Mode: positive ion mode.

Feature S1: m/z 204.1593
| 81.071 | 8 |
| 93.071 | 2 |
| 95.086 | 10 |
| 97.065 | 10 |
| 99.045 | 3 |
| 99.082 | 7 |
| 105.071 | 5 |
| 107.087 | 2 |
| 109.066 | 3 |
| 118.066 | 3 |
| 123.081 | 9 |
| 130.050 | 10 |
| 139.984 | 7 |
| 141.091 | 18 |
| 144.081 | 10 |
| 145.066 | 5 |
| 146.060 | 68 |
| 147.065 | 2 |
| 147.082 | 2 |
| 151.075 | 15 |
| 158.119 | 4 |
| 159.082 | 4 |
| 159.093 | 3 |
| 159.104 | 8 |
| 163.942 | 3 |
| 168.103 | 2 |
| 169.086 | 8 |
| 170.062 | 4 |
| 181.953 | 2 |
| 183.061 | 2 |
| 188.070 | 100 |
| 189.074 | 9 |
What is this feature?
Best ion formula, uncertain: C10H22NO3+. Much of the strong signal is not assigned to this ion. Observed at 1.2 min.

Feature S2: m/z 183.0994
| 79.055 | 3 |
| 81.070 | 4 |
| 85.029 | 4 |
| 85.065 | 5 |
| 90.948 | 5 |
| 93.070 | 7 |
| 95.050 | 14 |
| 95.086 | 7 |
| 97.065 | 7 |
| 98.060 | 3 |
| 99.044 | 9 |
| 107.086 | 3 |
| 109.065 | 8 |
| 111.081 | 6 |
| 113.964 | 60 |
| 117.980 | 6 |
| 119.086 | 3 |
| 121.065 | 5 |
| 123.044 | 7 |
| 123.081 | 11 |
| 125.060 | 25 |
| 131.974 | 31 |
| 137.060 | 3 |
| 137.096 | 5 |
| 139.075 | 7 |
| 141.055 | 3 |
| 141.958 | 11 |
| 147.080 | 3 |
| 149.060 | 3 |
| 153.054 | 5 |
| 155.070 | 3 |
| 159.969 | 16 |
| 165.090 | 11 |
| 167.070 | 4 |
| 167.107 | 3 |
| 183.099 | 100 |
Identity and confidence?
Small ions: 137.060 C8H9O2+, 125.060 C7H9O2+, 123.044 C7H7O2+, 111.081 C7H11O+, 109.065 C7H9O+, 85.065 C5H9O+. Observed at 1.1 min.

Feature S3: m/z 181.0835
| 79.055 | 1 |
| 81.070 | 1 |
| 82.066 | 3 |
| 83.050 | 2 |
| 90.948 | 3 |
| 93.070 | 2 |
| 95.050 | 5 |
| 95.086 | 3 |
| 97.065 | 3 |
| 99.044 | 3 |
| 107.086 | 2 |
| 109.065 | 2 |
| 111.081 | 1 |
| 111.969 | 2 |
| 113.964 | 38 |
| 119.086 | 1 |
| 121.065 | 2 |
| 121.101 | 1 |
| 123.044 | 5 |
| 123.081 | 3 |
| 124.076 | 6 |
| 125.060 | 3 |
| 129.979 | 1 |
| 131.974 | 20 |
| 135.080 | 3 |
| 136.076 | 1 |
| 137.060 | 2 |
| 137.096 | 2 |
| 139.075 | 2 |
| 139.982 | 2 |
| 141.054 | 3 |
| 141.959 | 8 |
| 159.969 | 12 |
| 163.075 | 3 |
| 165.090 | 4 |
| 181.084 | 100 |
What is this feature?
Best ion formula, uncertain: C8H14NaO3+. Another ion of the same compound would help confirm this. Observed at 1.2 min.

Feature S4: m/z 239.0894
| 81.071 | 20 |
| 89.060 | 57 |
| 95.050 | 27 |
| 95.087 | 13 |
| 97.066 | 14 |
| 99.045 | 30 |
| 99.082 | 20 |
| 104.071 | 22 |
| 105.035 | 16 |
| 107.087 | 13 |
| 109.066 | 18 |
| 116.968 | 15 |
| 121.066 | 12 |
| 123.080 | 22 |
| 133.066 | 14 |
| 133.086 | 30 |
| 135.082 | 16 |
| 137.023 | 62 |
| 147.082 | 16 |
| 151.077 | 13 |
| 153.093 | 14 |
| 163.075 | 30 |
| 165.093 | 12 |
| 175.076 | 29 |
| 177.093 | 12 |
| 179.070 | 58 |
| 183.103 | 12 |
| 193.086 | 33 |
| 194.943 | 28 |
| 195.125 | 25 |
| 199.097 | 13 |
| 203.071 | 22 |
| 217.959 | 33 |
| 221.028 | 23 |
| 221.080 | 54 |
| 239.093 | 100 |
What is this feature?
Best ion formula, uncertain: C12H15O5+. Observed at 1.2 min.

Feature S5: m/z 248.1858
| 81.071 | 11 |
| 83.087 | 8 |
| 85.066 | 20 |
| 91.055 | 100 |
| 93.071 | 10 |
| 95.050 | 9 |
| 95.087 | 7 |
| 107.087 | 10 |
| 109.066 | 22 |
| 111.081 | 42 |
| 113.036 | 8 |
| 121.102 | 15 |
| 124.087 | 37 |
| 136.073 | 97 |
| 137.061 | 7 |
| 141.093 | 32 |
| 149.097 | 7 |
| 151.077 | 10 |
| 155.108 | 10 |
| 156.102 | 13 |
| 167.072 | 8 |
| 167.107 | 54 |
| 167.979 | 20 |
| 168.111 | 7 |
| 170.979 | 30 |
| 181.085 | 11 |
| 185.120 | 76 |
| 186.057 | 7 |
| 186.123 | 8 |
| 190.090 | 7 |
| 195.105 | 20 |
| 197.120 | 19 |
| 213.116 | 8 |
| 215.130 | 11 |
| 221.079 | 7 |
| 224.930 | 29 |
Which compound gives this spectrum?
Ion C12H26NO4+, likely [M+NH4]+ of C12H22O4; structure open. This scan alone may not settle the call. Confidence 0.78. Observed at 1.1 min.
Peak formulas, by exact mass: 91.055 C7H7+ | 111.081 C7H11O+ | 167.107 C10H15O2+

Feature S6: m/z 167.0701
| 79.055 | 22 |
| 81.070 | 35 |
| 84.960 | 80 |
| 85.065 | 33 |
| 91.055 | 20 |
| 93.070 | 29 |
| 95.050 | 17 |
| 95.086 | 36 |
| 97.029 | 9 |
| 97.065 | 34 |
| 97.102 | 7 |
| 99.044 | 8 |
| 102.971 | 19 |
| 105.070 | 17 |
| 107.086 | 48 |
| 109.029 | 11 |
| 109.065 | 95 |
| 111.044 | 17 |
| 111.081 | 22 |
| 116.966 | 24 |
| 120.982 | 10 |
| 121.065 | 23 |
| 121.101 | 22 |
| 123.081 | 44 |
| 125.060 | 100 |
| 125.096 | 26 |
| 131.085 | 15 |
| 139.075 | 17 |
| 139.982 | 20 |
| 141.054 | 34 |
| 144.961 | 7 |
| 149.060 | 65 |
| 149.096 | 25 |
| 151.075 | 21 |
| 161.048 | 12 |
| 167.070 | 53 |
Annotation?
Ion C9H11O3+, likely [M+H]+ of C9H10O3; structure open. Confidence 0.79. Observed at 1.1 min.
Peak formulas, by exact mass: 79.055 C6H7+ | 81.070 C6H9+ | 85.065 C5H9O+ | 91.055 C7H7+ | 93.070 C7H9+ | 95.050 C6H7O+ | 95.086 C7H11+ | 97.029 C5H5O2+ | 97.065 C6H9O+ | 99.044 C5H7O2+ | 105.070 C8H9+ | 109.029 C6H5O2+ | 109.065 C7H9O+ | 111.044 C6H7O2+ | 111.081 C7H11O+ | 121.065 C8H9O+ | 125.060 C7H9O2+ | 139.075 C8H11O2+ | 141.054 C7H9O3+ | 149.060 C9H9O2+ | 167.070 precursor

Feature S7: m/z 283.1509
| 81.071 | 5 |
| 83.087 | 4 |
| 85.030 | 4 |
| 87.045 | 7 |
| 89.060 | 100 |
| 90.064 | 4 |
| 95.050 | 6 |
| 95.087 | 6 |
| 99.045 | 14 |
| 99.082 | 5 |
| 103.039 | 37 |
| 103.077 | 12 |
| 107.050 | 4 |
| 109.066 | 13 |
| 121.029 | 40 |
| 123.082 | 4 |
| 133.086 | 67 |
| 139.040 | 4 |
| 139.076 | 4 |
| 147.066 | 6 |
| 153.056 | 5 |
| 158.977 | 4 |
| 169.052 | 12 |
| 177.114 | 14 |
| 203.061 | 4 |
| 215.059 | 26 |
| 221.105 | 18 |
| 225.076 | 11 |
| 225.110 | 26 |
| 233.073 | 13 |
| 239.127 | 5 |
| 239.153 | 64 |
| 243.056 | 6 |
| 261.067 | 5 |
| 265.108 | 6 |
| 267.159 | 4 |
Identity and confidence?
Small ions: 147.066 C7H7N4+, 133.086 C6H13O3+, 103.039 C4H7O3+, 89.060 C4H9O2+. Observed at 1.2 min.

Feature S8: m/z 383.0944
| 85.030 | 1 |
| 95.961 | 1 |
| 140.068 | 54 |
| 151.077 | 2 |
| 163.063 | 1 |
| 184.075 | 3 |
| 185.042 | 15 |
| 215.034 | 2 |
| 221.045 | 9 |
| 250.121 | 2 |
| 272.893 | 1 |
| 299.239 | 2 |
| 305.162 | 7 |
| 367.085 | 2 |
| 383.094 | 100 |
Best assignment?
The ion is C15H20NaO10+. This scan alone may not settle the call. Observed at 1.1 min.

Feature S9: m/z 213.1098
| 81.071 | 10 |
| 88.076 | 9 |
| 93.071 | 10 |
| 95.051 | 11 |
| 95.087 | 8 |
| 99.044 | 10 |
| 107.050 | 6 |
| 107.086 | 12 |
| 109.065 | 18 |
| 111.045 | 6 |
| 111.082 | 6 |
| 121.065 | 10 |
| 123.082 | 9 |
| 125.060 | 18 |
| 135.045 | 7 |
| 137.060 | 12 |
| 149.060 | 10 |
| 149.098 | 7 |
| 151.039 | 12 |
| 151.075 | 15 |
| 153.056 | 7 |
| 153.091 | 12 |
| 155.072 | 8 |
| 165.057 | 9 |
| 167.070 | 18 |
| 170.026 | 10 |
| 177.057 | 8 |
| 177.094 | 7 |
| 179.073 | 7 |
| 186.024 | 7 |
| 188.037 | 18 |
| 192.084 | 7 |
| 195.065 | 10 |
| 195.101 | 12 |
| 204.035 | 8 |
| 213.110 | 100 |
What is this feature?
Best ion formula, uncertain: C9H18NaO4+. This spectrum alone may not be enough to confirm it. Observed at 1.1 min.

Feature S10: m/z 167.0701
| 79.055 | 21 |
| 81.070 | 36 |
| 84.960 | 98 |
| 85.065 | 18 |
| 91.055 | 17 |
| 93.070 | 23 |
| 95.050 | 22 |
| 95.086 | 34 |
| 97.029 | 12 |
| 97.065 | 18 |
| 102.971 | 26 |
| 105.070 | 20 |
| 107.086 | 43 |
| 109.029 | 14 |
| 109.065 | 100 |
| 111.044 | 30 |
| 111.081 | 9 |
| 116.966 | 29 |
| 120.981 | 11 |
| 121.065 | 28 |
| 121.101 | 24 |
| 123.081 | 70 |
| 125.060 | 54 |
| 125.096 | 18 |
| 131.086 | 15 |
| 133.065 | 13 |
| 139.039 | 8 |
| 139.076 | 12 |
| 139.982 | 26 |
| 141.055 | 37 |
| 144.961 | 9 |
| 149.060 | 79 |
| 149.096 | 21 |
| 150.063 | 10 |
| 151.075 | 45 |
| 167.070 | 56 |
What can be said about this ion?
Ion C9H11O3+, likely [M+H]+ of C9H10O3; structure open. Confidence 0.82. Observed at 1.2 min.
Peak formulas, by exact mass: 79.055 C6H7+ | 81.070 C6H9+ | 85.065 C5H9O+ | 91.055 C7H7+ | 93.070 C7H9+ | 95.050 C6H7O+ | 95.086 C7H11+ | 97.029 C5H5O2+ | 97.065 C6H9O+ | 105.070 C8H9+ | 109.029 C6H5O2+ | 109.065 C7H9O+ | 111.044 C6H7O2+ | 111.081 C7H11O+ | 121.065 C8H9O+ | 125.060 C7H9O2+ | 139.039 C7H7O3+ | 139.076 C8H11O2+ | 141.055 C7H9O3+ | 149.060 C9H9O2+ | 167.070 precursor
Structure candidates for C9H10O3 [M+H]+, most likely first: 3-phenyllactic acid, O=C(O)C(O)Cc1ccccc1, p=6% | 3-[5-(hydroxymethyl)furan-2-yl]-2-methylprop-2-enal, CC(C=O)=Cc1ccc(CO)o1, p=4% | none of these, p=90%

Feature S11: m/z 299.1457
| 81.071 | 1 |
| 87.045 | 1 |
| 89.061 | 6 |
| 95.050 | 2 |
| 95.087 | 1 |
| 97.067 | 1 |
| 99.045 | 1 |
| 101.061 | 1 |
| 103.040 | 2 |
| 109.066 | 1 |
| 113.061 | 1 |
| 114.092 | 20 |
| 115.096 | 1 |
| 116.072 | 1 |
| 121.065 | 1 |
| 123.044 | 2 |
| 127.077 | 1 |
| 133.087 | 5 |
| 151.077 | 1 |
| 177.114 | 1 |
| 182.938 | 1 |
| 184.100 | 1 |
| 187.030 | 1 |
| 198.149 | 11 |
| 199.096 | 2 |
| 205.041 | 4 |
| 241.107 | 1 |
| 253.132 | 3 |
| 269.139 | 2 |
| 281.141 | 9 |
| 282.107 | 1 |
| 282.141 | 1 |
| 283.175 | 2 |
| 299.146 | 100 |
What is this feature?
Best ion formula, uncertain: C13H24NaO6+. This scan alone may not settle the call. Observed at 1.1 min.

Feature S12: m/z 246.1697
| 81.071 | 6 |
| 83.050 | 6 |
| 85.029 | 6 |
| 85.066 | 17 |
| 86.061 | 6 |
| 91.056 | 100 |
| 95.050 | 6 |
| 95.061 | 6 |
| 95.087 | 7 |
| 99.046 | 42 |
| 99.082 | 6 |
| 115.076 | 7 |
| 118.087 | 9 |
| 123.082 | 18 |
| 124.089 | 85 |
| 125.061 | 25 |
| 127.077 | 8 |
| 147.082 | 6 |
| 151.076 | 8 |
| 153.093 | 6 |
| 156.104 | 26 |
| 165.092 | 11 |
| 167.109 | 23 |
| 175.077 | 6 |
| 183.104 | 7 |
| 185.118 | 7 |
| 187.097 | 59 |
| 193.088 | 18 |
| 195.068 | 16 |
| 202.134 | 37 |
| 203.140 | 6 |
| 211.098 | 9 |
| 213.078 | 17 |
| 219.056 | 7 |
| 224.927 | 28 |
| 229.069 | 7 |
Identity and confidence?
Best ion formula, uncertain: C12H24NO4+. Observed at 1.2 min.

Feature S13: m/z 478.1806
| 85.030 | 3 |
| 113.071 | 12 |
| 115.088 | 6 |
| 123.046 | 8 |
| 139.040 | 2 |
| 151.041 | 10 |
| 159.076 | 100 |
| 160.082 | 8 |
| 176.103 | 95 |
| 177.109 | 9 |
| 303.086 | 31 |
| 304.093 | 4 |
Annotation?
Small ions: 159.076 C6H11N2O3+, 113.071 C5H9N2O+. Observed at 1.2 min.

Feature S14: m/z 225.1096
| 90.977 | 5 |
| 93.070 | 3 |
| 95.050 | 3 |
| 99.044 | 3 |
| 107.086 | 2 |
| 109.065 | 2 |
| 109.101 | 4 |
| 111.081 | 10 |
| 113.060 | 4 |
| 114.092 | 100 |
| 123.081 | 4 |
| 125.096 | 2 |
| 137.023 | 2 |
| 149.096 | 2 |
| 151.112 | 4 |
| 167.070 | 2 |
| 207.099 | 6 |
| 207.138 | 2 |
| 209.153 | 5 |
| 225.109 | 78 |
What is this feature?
Best ion formula, uncertain: C10H18NaO4+. Much of the strong signal is not assigned to this ion. Observed at 1.1 min.

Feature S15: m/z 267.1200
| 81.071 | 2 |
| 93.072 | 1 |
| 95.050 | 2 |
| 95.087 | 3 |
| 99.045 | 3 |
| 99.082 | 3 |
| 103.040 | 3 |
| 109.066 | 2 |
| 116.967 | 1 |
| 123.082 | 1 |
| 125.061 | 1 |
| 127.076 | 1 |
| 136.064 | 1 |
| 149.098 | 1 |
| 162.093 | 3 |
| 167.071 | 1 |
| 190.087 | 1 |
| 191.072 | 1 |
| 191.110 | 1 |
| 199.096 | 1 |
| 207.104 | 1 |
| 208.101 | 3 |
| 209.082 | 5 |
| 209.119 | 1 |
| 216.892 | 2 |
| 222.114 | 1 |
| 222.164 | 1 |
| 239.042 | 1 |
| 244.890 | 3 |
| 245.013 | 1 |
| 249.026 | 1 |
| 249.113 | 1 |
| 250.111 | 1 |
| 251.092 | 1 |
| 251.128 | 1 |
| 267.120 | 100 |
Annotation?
Best ion formula, uncertain: C12H20NaO5+. This scan alone may not settle the call. Observed at 1.2 min.

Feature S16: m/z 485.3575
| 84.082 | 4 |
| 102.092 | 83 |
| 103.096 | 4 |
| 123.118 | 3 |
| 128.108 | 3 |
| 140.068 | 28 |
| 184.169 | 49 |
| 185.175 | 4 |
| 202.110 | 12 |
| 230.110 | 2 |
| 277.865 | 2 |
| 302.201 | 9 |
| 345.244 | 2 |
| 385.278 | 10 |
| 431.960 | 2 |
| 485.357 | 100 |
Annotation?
Tentatively CC1(C)CC(OC(=O)CCC(=O)OC2CC(C)(C)N(CCO)C(C)(C)C2)CC(C)(C)N1CCO or a related isomer (C26H48N2O6, [M+H]+). This scan alone may not settle the call. Confidence 0.51. Observed at 1.2 min.
Peak formulas, by exact mass: 102.092 C5H12NO+ | 184.169 C11H22NO+ | 202.110 C12H14N2O+• | 485.357 precursor
Structure candidates for C26H48N2O6 [M+H]+, most likely first: CC1(C)CC(OC(=O)CCC(=O)OC2CC(C)(C)N(CCO)C(C)(C)C2)CC(C)(C)N1CCO, p=36% | CCON1C(C)(C)CC(OC(=O)CCC(=O)OC2CC(C)(C)N(OCC)C(C)(C)C2)CC1(C)C, p=3% | CC1(C)CC(O)CC(C)(C)N1CCOC(=O)CCC(=O)OC1CC(C)(C)N(CCO)C(C)(C)C1 (in silico), p=3% | CC(O)N1C(C)(C)CC(OC(=O)CCC(=O)OC2CC(C)(C)N(C(C)O)C(C)(C)C2)CC1(C)C, p=3% | none of these, p=55%

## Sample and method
Listed for the study as a whole: Homo sapiens, environmental samples
Instrument: Orbitrap (Q-Exactive)
Study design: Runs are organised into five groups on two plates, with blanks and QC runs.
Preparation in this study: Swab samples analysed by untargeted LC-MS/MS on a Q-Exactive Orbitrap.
This injection: material: swab
Repository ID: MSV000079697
